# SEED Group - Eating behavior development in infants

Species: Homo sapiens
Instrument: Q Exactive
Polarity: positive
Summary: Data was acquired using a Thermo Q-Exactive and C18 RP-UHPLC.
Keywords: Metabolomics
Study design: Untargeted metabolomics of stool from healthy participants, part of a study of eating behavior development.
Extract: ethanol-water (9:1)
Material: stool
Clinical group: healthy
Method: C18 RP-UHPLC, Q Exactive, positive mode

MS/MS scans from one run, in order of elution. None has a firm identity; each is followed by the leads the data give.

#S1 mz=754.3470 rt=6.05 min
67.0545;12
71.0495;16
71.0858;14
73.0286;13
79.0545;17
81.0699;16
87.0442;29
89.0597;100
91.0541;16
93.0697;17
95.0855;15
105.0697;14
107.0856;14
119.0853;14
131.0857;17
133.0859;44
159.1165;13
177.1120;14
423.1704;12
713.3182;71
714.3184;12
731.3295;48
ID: By mass alone: 159.1165 C12H15+, 131.0857 C10H11+, 119.0853 C9H11+, 107.0856 C8H11+, 105.0697 C8H9+, 95.0855 C7H11+, 93.0697 C7H9+, 91.0541 C7H7+, 89.0597 C4H9O2+, 87.0442 C4H7O2+, 81.0699 C6H9+, 79.0545 C6H7+, 73.0286 C3H5O2+, 71.0858 C5H11+, 71.0495 C4H7O+, 67.0545 C5H7+.

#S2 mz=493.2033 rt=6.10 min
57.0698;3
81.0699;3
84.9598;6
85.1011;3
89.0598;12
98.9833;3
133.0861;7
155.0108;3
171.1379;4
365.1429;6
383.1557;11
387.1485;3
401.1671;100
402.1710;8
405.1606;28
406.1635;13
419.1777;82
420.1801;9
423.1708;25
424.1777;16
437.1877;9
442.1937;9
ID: By mass alone: 89.0598 C4H9O2+.

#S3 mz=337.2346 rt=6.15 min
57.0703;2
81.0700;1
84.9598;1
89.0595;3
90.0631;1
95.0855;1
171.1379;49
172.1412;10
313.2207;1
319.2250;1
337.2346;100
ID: Ion formula probably C18H34NaO4+.
Peak assignments: 57.0703 C4H9+; 171.1379 C10H19O2+; 337.2346 C18H34NaO4+ (precursor)
Chance of each structure for C18H34O4 [M+Na]+: 27% 2-octanoyloxyethyl octanoate, CCCCCCCC(=O)OCCOC(=O)CCCCCCC; 9% 2-(2-ethylhexanoyloxy)ethyl 2-ethylhexanoate, CCCCC(CC)C(=O)OCCOC(=O)C(CC)CCCC; 64% other

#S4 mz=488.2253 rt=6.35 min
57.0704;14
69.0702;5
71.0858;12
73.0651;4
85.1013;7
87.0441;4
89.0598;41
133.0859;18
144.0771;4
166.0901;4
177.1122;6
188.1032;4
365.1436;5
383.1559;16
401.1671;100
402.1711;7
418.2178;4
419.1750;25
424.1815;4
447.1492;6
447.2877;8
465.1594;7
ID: By mass alone: 89.0598 C4H9O2+, 85.1013 C6H13+, 71.0858 C5H11+, 57.0704 C4H9+. Formula candidates: C19H39NO11P+ (77% of fragment height).

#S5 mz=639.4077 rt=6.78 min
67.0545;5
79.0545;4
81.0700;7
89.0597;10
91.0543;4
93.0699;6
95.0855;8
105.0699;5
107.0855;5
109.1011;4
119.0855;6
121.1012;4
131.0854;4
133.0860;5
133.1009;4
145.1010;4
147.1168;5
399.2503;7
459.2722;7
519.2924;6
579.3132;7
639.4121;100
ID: Ion formula probably C35H59O10+. A better scan would help confirm this.
Peak assignments: 67.0545 C5H7+; 79.0545 C6H7+; 81.0700 C6H9+; 91.0543 C7H7+; 93.0699 C7H9+; 95.0855 C7H11+; 105.0699 C8H9+; 107.0855 C8H11+; 109.1011 C8H13+; 119.0855 C9H11+; 121.1012 C9H13+; 131.0854 C10H11+; 145.1010 C11H13+; 147.1168 C11H15+; 639.4121 C35H59O10+ (precursor)

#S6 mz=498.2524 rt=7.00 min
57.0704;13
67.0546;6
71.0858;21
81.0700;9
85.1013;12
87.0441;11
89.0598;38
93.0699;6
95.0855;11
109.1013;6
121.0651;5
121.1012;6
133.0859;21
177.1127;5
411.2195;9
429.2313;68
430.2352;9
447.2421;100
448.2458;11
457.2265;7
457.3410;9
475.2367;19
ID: Formula candidates: C25H40NO7S+ (91% of fragment height). Assuming C25H40NO7S+: main product ions: 457.2265 C23H37O7S+, 429.2313 C22H37O6S+, 411.2195 C22H35O5S+, 121.1012 C9H13+, 121.0651 C8H9O+, 109.1013 C8H13+, 95.0855 C7H11+, 93.0699 C7H9+, 87.0441 C4H7O2+, 85.1013 C6H13+, 81.0700 C6H9+, 71.0858 C5H11+, 67.0546 C5H7+, 57.0704 C4H9+.

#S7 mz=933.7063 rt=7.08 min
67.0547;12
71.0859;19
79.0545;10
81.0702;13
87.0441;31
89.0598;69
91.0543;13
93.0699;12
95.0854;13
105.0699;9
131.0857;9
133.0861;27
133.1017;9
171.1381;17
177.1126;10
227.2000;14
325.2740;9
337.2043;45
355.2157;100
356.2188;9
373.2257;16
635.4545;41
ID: By mass alone: 171.1381 C10H19O2+, 131.0857 C10H11+, 105.0699 C8H9+, 95.0854 C7H11+, 93.0699 C7H9+, 91.0543 C7H7+, 89.0598 C4H9O2+, 87.0441 C4H7O2+, 81.0702 C6H9+, 79.0545 C6H7+, 71.0859 C5H11+, 67.0547 C5H7+.

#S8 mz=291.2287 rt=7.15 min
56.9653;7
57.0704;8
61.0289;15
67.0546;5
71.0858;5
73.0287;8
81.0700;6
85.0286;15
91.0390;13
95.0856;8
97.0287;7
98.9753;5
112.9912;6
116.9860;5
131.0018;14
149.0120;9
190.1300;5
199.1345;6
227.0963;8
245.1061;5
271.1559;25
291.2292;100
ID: Composition C17H32NaO2+; not identified further. This ion alone may not settle the call.

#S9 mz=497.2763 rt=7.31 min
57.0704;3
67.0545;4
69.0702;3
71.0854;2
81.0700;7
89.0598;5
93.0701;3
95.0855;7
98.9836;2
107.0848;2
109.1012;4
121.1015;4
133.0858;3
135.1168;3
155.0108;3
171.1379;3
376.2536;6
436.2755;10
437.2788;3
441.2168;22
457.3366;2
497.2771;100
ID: By mass alone: 135.1168 C10H15+, 121.1015 C9H13+, 109.1012 C8H13+, 107.0848 C8H11+, 95.0855 C7H11+, 93.0701 C7H9+, 89.0598 C4H9O2+, 81.0700 C6H9+, 71.0854 C5H11+, 69.0702 C5H9+, 67.0545 C5H7+, 57.0704 C4H9+.

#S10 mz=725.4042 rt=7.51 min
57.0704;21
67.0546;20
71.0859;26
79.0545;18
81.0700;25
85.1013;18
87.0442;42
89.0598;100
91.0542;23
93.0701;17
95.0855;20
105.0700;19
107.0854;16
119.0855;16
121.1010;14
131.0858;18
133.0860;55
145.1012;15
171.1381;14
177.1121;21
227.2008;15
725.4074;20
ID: By mass alone: 171.1381 C10H19O2+, 145.1012 C11H13+, 131.0858 C10H11+, 121.1010 C9H13+, 119.0855 C9H11+, 107.0854 C8H11+, 105.0700 C8H9+, 95.0855 C7H11+, 93.0701 C7H9+, 91.0542 C7H7+, 89.0598 C4H9O2+, 87.0442 C4H7O2+, 85.1013 C6H13+, 81.0700 C6H9+, 79.0545 C6H7+, 71.0859 C5H11+, 67.0546 C5H7+, 57.0704 C4H9+.

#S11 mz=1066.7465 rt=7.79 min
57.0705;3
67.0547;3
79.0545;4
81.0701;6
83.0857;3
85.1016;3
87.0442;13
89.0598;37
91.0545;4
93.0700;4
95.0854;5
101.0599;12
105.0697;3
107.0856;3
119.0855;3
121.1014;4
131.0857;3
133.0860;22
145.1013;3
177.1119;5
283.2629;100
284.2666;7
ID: Likely formula C52H104O20 ([M+NH4]+, ion C52H108NO20+).
Peak assignments: 81.0701 C6H9+; 87.0442 C4H7O2+; 89.0598 C4H9O2+; 91.0545 C7H7+; 95.0854 C7H11+; 101.0599 C5H9O2+; 177.1119 C8H17O4+; 283.2629 C18H35O2+
Chance of each structure for C52H104O20 [M+NH4]+: 20% CCCCCCCCCCCCCCCC(=O)OCCOCCOCCOCCOCCOCCOCCOCCOCCOCCOCCOCCOCCOCCOCCOCCOCCOCCO (in silico); 80% other

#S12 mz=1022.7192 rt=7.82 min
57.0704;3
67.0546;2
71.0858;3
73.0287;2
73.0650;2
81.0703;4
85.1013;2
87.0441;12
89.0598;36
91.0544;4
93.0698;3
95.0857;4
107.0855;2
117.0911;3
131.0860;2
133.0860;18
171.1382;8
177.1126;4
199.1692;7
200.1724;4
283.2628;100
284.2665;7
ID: Likely formula C50H100O19 ([M+NH4]+, ion C50H104NO19+).
Peak assignments: 81.0703 C6H9+; 87.0441 C4H7O2+; 89.0598 C4H9O2+; 171.1382 C10H19O2+; 177.1126 C8H17O4+; 199.1692 C12H23O2+; 283.2628 C18H35O2+
Chance of each structure for C50H100O19 [M+NH4]+: 18% CCCCCCCCCCCCCCCC(=O)OCCOCCOCCOCCOCCOCCOCCOCCOCCOCCOCCOCCOCCOCCOCCOCCOCCO (in silico); 82% other

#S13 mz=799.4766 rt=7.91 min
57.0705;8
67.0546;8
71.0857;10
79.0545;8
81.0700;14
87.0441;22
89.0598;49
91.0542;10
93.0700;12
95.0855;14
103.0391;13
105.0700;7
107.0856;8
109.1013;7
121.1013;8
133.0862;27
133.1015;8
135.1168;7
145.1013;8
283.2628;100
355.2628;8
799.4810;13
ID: By mass alone: 145.1013 C11H13+, 135.1168 C10H15+, 121.1013 C9H13+, 109.1013 C8H13+, 107.0856 C8H11+, 105.0700 C8H9+, 103.0391 C4H7O3+, 95.0855 C7H11+, 93.0700 C7H9+, 91.0542 C7H7+, 89.0598 C4H9O2+, 87.0441 C4H7O2+, 81.0700 C6H9+, 79.0545 C6H7+, 71.0857 C5H11+, 67.0546 C5H7+, 57.0705 C4H9+.

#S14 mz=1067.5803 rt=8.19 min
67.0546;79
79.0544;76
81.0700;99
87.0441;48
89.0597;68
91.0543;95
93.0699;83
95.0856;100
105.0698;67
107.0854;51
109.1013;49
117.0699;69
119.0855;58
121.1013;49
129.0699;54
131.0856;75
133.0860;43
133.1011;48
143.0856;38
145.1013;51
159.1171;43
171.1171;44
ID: By mass alone: 171.1171 C13H15+, 159.1171 C12H15+, 145.1013 C11H13+, 143.0856 C11H11+, 131.0856 C10H11+, 129.0699 C10H9+, 121.1013 C9H13+, 119.0855 C9H11+, 117.0699 C9H9+, 109.1013 C8H13+, 107.0854 C8H11+, 105.0698 C8H9+, 95.0856 C7H11+, 93.0699 C7H9+, 91.0543 C7H7+, 89.0597 C4H9O2+, 87.0441 C4H7O2+, 81.0700 C6H9+, 79.0544 C6H7+, 67.0546 C5H7+.

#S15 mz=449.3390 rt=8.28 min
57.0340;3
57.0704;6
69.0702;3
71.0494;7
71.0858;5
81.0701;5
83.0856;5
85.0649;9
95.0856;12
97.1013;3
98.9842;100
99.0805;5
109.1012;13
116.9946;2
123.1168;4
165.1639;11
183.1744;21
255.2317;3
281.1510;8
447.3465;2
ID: By mass alone: 165.1639 C12H21+, 109.1012 C8H13+, 99.0805 C6H11O+, 95.0856 C7H11+, 85.0649 C5H9O+, 71.0858 C5H11+, 71.0494 C4H7O+, 57.0704 C4H9+. Formula candidates: C24H50O5P+ (95% of fragment height).
